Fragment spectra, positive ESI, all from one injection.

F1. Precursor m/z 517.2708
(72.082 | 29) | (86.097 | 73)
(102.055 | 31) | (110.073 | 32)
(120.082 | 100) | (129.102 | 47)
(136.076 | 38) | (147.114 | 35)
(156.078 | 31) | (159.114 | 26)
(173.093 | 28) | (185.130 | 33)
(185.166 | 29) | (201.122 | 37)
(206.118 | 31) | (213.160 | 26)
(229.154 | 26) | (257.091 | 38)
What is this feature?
Low-mass fragments fit 120.082 C8H10N+, 102.055 C4H8NO2+, 86.097 C5H12N+, 72.082 C4H10N+. Eluted at 203 s.

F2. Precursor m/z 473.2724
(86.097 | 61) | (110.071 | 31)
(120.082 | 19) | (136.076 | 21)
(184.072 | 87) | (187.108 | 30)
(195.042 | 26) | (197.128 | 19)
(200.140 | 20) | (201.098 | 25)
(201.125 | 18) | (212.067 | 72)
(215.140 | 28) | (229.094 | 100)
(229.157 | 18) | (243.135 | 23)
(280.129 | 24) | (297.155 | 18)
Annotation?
Low-mass fragments fit 86.097 C5H12N+. Eluted at 188 s.

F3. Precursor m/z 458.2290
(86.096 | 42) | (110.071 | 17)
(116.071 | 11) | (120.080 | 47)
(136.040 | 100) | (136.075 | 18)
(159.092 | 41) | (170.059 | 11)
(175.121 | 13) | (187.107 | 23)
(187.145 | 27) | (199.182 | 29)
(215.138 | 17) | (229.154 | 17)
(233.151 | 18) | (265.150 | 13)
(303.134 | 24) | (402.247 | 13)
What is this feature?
Low-mass fragments fit 116.071 C5H10NO2+, 86.096 C5H12N+. Candidate ion formulas, none certain: C24H32N3O6+ (96% of fragment height). Eluted at 224 s.

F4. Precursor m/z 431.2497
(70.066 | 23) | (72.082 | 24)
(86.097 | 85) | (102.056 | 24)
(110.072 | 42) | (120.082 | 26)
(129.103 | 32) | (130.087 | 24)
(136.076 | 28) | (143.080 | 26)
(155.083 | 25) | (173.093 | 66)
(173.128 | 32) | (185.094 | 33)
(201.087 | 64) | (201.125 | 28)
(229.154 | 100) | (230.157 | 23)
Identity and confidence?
Likely formula C19H34N4O7 ([M+H]+, ion C19H35N4O7+). This scan alone may not settle the call. Eluted at 178 s.
Peak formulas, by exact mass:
- 229.154 C11H21N2O3+
- 201.125 C9H17N2O3+
- 201.087 C8H13N2O4+
- 185.094 C8H13N2O3+
- 173.128 C8H17N2O2+
- 173.093 C7H13N2O3+
- 155.083 C7H11N2O2+
- 143.080 C6H11N2O2+
- 136.076 C8H10NO+
- 130.087 C6H12NO2+
- 129.103 C6H13N2O+
- 120.082 C8H10N+
- 110.072 C5H8N3+
- 102.056 C4H8NO2+
- 86.097 C5H12N+
- 72.082 C4H10N+
- 70.066 C4H8N+

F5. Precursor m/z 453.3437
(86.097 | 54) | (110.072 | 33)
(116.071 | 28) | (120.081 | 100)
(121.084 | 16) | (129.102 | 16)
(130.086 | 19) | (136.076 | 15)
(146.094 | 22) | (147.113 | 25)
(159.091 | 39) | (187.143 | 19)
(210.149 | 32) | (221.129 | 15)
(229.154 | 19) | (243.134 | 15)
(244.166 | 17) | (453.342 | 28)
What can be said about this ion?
Low-mass fragments fit 116.071 C5H10NO2+, 86.097 C5H12N+. Candidate ion formulas, none certain: C24H45N4O4+ (88% of fragment height). Eluted at 218 s.

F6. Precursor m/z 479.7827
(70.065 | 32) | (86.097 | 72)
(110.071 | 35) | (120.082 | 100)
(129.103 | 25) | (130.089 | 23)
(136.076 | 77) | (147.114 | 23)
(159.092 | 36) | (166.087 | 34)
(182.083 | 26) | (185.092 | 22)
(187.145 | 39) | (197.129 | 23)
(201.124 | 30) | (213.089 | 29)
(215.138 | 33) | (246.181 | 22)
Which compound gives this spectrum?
Low-mass fragments fit 120.082 C8H10N+, 86.097 C5H12N+, 70.065 C4H8N+. Eluted at 198 s.

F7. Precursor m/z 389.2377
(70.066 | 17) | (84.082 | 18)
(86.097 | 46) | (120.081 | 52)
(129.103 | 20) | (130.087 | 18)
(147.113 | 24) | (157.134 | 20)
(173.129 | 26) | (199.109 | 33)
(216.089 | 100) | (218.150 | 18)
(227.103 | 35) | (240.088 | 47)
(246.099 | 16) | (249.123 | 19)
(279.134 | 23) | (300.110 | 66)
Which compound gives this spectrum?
Likely formula C17H32N4O6 ([M+H]+, ion C17H33N4O6+). Class: Polypeptides. This scan alone may not settle the call. Eluted at 182 s.
Ranked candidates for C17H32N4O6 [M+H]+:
- CC(C)CC(NC(=O)C(N)CO)C(=O)NC(CC(C)C)C(=O)NCC(=O)O (in silico) (0.10)
- something else (0.90)
Peak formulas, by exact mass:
- 279.134 C14H19N2O4+
- 246.099 C10H16NO6+
- 227.103 C10H15N2O4+
- 218.150 C9H20N3O3+
- 216.089 C9H14NO5+
- 199.109 C9H15N2O3+
- 173.129 C8H17N2O2+
- 157.134 C8H17N2O+
- 147.113 C6H15N2O2+
- 130.087 C6H12NO2+
- 129.103 C6H13N2O+
- 120.081 C8H10N+
- 86.097 C5H12N+
- 84.082 C5H10N+
- 70.066 C4H8N+

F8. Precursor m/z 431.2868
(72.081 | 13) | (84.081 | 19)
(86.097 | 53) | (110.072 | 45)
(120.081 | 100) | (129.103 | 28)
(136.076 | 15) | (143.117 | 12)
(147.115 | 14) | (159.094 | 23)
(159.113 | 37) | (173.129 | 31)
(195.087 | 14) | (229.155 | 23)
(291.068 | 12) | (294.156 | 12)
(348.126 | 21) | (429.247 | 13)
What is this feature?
Likely formula C20H38N4O6 ([M+H]+, ion C20H39N4O6+). This scan alone may not settle the call. Eluted at 213 s.
Peak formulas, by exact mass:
- 229.155 C11H21N2O3+
- 173.129 C8H17N2O2+
- 159.113 C7H15N2O2+
- 147.115 C6H15N2O2+
- 143.117 C7H15N2O+
- 136.076 C8H10NO+
- 129.103 C6H13N2O+
- 120.081 C8H10N+
- 110.072 C5H8N3+
- 86.097 C5H12N+
- 84.081 C5H10N+
- 72.081 C4H10N+

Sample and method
Organism: Mus musculus
Acquired on: maXis
Preparation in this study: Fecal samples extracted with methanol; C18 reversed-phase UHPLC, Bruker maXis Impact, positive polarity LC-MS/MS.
Extract: methanol
Method: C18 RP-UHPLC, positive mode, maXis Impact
Material: feces
Project: SEED Mouse Fecal
Repository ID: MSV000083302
